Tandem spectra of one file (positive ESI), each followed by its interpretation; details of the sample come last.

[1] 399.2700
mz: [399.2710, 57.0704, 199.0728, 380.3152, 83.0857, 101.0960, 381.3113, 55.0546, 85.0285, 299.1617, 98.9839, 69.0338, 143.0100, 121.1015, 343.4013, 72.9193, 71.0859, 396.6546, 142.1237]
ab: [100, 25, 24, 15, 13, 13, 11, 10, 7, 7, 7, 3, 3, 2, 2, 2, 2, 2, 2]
By mass alone: 121.1015 C9H13+, 101.0960 C6H13O+, 85.0285 C4H5O2+, 83.0857 C6H11+, 71.0859 C5H11+, 69.0338 C4H5O+, 57.0704 C4H9+, 55.0546 C4H7+. Formula: undetermined. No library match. Retention time: 6.5 min.

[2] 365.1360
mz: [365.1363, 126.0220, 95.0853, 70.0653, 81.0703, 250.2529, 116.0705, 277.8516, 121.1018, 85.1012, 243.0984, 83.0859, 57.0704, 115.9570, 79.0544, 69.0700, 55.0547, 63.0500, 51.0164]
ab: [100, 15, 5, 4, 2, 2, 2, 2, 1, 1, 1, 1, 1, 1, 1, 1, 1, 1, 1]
By mass alone: 121.1018 C9H13+, 116.0705 C5H10NO2+, 95.0853 C7H11+, 85.1012 C6H13+, 83.0859 C6H11+, 81.0703 C6H9+, 79.0544 C6H7+, 70.0653 C4H8N+, 69.0700 C5H9+, 57.0704 C4H9+, 55.0547 C4H7+. Formula: undetermined. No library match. Retention time: 6.6 min.

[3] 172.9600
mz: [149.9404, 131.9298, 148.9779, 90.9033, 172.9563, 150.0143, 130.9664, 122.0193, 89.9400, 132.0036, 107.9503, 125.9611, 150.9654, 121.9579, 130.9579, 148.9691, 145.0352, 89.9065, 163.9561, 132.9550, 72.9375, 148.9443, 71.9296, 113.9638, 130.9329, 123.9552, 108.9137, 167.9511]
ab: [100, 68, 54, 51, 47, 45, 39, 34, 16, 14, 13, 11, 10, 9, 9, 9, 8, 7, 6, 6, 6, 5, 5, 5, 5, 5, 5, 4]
Likely inorganic or metal-containing ion. Retention time: 6.6 min.

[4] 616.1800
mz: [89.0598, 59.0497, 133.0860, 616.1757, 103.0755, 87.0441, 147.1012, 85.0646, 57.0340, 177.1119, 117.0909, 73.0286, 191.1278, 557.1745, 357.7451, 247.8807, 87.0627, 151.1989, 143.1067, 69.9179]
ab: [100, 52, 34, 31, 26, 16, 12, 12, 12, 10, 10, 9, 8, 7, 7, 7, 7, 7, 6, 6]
By mass alone: 143.1067 C8H15O2+, 133.0860 C6H13O3+, 117.0909 C6H13O2+, 103.0755 C5H11O2+, 89.0598 C4H9O2+, 87.0441 C4H7O2+, 85.0646 C5H9O+, 73.0286 C3H5O2+, 59.0497 C3H7O+, 57.0340 C3H5O+. Tentative formulas, best first: C33H30NO11+ (score 0.31, explains 79%). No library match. Retention time: 6.6 min.

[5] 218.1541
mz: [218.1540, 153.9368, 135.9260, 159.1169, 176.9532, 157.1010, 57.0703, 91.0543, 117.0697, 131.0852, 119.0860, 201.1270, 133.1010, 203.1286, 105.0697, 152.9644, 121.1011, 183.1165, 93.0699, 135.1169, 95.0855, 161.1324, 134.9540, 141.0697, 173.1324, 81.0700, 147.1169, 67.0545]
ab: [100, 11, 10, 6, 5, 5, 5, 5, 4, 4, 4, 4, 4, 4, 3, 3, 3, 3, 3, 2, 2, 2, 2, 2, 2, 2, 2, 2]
Ion formula probably C14H20NO+. Retention time: 6.6 min.
Peaks:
- 57.0703: C4H9+
- 67.0545: C5H7+
- 81.0700: C6H9+
- 91.0543: C7H7+
- 93.0699: C7H9+
- 95.0855: C7H11+
- 105.0697: C8H9+
- 117.0697: C9H9+
- 119.0860: C9H11+ (C5H9NO lost)
- 121.1011: C9H13+ (C5H7NO lost)
- 131.0852: C10H11+ (C4H9NO lost)
- 133.1010: C10H13+ (C4H7NO lost)
- 135.1169: C10H15+ (C4H5NO lost)
- 141.0697: C11H9+ (C3H11NO lost)
- 147.1169: C11H15+ (C3H5NO lost)
- 157.1010: C12H13+ (C2H7NO lost)
- 159.1169: C12H15+ (C2H5NO lost)
- 161.1324: C12H17+ (C2H3NO lost)
- 173.1324: C13H17+ (CH3NO lost)
- 183.1165: C14H15+ (H2O + NH3 lost)
- 201.1270: C14H17O+ (NH3 lost)
- 218.1540: C14H20NO+ (precursor)

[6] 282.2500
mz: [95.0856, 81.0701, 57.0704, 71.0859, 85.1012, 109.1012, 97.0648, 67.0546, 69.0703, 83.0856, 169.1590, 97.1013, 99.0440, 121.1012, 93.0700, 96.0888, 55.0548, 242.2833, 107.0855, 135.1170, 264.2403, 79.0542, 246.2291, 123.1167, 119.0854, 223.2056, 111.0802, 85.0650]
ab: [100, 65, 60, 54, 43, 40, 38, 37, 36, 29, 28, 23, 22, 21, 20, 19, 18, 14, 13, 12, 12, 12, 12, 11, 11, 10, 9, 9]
Mass differences fit H2O to 264.2403, 2 H2O to 246.2291. By mass alone: 85.1012 C6H13+, 81.0701 C6H9+, 79.0542 C6H7+, 71.0859 C5H11+, 69.0703 C5H9+, 67.0546 C5H7+, 57.0704 C4H9+, 55.0548 C4H7+. Formula: undetermined. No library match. Retention time: 6.6 min.

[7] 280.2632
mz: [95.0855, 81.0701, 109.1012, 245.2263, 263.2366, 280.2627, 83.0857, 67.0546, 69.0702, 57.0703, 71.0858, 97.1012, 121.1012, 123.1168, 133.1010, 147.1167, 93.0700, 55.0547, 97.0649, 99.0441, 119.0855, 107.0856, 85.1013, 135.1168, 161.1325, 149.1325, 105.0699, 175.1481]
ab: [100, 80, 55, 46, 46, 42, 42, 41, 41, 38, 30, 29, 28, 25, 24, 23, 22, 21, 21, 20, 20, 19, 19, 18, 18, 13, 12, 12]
Likely the lipid FA 18:2 amide (C18H33NO, [M+H]+). Retention time: 6.6 min.
Peaks:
- 55.0547: C4H7+
- 57.0703: C4H9+
- 67.0546: C5H7+
- 69.0702: C5H9+
- 71.0858: C5H11+
- 81.0701: C6H9+
- 83.0857: C6H11+
- 85.1013: C6H13+
- 93.0700: C7H9+
- 95.0855: C7H11+
- 97.0649: C6H9O+
- 97.1012: C7H13+
- 105.0699: C8H9+
- 107.0856: C8H11+
- 109.1012: C8H13+
- 119.0855: C9H11+
- 121.1012: C9H13+
- 123.1168: C9H15+
- 133.1010: C10H13+
- 135.1168: C10H15+
- 147.1167: C11H15+
- 149.1325: C11H17+
- 245.2263: C18H29+ (H2O + NH3 lost)
- 263.2366: C18H31O+ (NH3 lost)
- 280.2627: C18H34NO+ (precursor)

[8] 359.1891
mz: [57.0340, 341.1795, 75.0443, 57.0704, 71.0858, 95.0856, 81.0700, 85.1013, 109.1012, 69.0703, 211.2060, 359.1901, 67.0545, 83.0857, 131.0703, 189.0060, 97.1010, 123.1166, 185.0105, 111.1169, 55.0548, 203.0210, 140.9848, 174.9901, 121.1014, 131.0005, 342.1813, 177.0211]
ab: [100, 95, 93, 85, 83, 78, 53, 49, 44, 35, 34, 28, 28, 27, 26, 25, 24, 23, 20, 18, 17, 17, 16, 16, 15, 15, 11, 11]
Mass differences fit H2O to 341.1795. By mass alone: 131.0703 C6H11O3+, 123.1166 C9H15+, 121.1014 C9H13+, 111.1169 C8H15+, 109.1012 C8H13+, 97.1010 C7H13+, 95.0856 C7H11+, 85.1013 C6H13+, 83.0857 C6H11+, 81.0700 C6H9+, 75.0443 C3H7O2+, 71.0858 C5H11+, 69.0703 C5H9+, 67.0545 C5H7+, 57.0704 C4H9+, 57.0340 C3H5O+, 55.0548 C4H7+. Tentative formulas, best first: C18H31O5S+ (score 0.34, explains 93%). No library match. Retention time: 6.6 min.

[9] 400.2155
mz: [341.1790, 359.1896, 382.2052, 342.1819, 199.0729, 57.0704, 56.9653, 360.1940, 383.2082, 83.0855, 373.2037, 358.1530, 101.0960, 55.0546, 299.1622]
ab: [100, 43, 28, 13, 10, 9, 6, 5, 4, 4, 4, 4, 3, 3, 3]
Mass differences fit H2O to 382.2052. Tentative formulas, best first: C20H34NO5S+ (score 0.66, explains 65%). Assuming C20H34NO5S+: main product ions: 382.2052 C20H32NO4S+, 359.1896 C18H31O5S+, 341.1790 C18H29O4S+, 57.0704 C4H9+. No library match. Retention time: 6.6 min.

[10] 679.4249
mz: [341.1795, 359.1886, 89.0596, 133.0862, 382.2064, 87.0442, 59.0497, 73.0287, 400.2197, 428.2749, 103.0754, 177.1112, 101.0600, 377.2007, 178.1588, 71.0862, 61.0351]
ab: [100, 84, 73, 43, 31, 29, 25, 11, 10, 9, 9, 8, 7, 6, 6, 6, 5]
By mass alone: 133.0862 C6H13O3+, 103.0754 C5H11O2+, 101.0600 C5H9O2+, 89.0596 C4H9O2+, 87.0442 C4H7O2+, 73.0287 C3H5O2+, 71.0862 C5H11+, 59.0497 C3H7O+. Formula: undetermined. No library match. Retention time: 6.6 min.

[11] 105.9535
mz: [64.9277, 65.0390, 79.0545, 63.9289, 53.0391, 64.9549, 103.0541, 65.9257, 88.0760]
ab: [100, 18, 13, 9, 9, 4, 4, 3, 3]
Formula: undetermined. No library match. Retention time: 6.6 min.

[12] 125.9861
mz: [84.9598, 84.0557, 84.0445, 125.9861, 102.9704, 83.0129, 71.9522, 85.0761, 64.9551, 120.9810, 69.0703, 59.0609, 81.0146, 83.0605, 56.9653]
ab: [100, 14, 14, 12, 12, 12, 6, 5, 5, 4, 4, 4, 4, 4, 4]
Likely inorganic or metal-containing ion. Retention time: 6.6 min.

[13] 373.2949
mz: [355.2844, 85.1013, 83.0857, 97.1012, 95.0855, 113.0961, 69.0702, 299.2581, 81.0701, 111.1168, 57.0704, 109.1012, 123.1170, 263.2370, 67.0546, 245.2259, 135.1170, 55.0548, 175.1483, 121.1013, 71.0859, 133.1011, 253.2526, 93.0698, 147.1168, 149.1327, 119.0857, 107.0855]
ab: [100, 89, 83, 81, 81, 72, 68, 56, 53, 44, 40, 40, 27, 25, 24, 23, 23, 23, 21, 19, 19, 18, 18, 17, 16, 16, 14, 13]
Tentatively the lipid MG 18:1;O (C21H40O5, [M+H]+). Retention time: 6.6 min.
Peaks:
- 55.0548: C4H7+
- 57.0704: C4H9+
- 67.0546: C5H7+
- 69.0702: C5H9+
- 71.0859: C5H11+
- 81.0701: C6H9+
- 83.0857: C6H11+
- 85.1013: C6H13+
- 93.0698: C7H9+
- 95.0855: C7H11+
- 97.1012: C7H13+
- 107.0855: C8H11+
- 109.1012: C8H13+
- 111.1168: C8H15+
- 113.0961: C7H13O+
- 119.0857: C9H11+
- 121.1013: C9H13+
- 123.1170: C9H15+
- 133.1011: C10H13+
- 135.1170: C10H15+
- 147.1168: C11H15+
- 149.1327: C11H17+
- 175.1483: C13H19+
- 245.2259: C18H29+
- 253.2526: C17H33O+
- 263.2370: C18H31O+
- 299.2581: C18H35O3+ (C3H6O2 lost)
- 355.2844: C21H39O4+ (H2O lost)

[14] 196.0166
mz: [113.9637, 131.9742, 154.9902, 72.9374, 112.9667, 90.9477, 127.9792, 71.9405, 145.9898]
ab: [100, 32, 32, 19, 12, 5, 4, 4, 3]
Likely inorganic or metal-containing ion. Retention time: 6.6 min.

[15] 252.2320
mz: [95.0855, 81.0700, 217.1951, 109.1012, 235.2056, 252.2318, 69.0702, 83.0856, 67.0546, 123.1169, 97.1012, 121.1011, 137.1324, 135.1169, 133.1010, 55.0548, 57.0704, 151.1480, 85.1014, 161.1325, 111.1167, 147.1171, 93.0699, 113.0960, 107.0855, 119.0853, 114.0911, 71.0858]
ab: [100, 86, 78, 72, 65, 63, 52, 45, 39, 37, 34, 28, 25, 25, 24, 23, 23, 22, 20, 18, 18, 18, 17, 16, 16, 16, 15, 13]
Tentatively the lipid FA 16:2 amide (C16H29NO, [M+H]+). Retention time: 6.7 min.
Peaks:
- 55.0548: C4H7+
- 57.0704: C4H9+
- 67.0546: C5H7+
- 69.0702: C5H9+
- 71.0858: C5H11+
- 81.0700: C6H9+
- 83.0856: C6H11+
- 85.1014: C6H13+
- 93.0699: C7H9+
- 95.0855: C7H11+
- 97.1012: C7H13+
- 107.0855: C8H11+
- 109.1012: C8H13+
- 111.1167: C8H15+
- 113.0960: C7H13O+
- 114.0911: C6H12NO+
- 119.0853: C9H11+
- 121.1011: C9H13+
- 123.1169: C9H15+
- 133.1010: C10H13+
- 135.1169: C10H15+
- 137.1324: C10H17+
- 151.1480: C11H19+
- 217.1951: C16H25+ (H2O + NH3 lost)
- 235.2056: C16H27O+ (NH3 lost)
- 252.2318: C16H30NO+ (precursor)

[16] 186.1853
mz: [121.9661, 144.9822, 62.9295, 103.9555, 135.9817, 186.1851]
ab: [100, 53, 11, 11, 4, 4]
Ion formula probably C11H24NO+. The call may need more than this one scan. Some main peaks are unassigned, so the spectrum may be mixed. Retention time: 6.7 min.

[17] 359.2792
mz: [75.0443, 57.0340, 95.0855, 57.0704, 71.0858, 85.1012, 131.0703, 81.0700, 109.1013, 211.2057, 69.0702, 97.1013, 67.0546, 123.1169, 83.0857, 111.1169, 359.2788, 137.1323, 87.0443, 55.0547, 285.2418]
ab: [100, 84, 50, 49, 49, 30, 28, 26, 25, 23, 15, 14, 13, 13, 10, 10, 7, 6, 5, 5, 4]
Ion formula C20H39O5+; adduct and structure open. Retention time: 6.7 min.
Peaks:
- 55.0547: C4H7+
- 57.0340: C3H5O+
- 57.0704: C4H9+
- 67.0546: C5H7+
- 69.0702: C5H9+
- 71.0858: C5H11+
- 75.0443: C3H7O2+
- 81.0700: C6H9+
- 83.0857: C6H11+
- 85.1012: C6H13+
- 87.0443: C4H7O2+
- 95.0855: C7H11+
- 97.1013: C7H13+
- 109.1013: C8H13+
- 111.1169: C8H15+
- 123.1169: C9H15+
- 131.0703: C6H11O3+
- 137.1323: C10H17+
- 211.2057: C14H27O+
- 359.2788: C20H39O5+ (precursor)
Candidates, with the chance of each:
- [3-(2,3-dihydroxypropoxy)-2-hydroxypropyl] tetradecanoate, CCCCCCCCCCCCCC(=O)OCC(O)COCC(O)CO as [M+H-H2O]+ (27%)
- CCCCCCCCCCCCCC(=O)OC(CO)COCC(O)CO as [M+H-H2O]+ (6%)
- 2,3-dihydroxypropyl 2-tetradecyloxirane-2-carboxylate, CCCCCCCCCCCCCCC1(C(=O)OCC(O)CO)CO1 as [M+H]+ (4%)
- something else (63%)

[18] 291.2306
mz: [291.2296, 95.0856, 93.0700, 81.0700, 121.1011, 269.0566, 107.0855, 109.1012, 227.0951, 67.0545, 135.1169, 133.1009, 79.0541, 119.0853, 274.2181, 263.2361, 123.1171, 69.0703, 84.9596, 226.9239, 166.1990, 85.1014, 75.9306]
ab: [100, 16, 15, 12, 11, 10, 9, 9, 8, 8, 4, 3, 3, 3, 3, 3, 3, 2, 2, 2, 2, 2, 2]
Ion formula probably C17H32NaO2+. Retention time: 6.7 min.
Peaks:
- 67.0545: C5H7+
- 69.0703: C5H9+
- 79.0541: C6H7+
- 81.0700: C6H9+
- 85.1014: C6H13+
- 93.0700: C7H9+
- 95.0856: C7H11+
- 107.0855: C8H11+
- 109.1012: C8H13+
- 119.0853: C9H11+
- 121.1011: C9H13+
- 123.1171: C9H15+
- 133.1009: C10H13+
- 135.1169: C10H15+
- 291.2296: C17H32NaO2+ (precursor)

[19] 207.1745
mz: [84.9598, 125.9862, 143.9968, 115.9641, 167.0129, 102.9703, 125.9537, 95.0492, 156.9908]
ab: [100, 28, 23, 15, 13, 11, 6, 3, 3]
Ion formula probably C14H23O+. A better scan would help confirm this. Some main peaks are unassigned, so the spectrum may be mixed. Retention time: 6.7 min.

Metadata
Sample origin: Mus musculus
Instrument: Q Exactive
Preparation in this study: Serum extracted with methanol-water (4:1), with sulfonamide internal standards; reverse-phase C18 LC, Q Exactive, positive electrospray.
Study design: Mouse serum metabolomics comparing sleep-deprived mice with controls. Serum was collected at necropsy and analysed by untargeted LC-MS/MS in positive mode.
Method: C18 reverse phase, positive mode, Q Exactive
Extract: methanol-water (4:1)
Treatment: sleep deprivation
Strain: C57BL/6N
Material: serum
Project: ONR Primary - plasma
Repository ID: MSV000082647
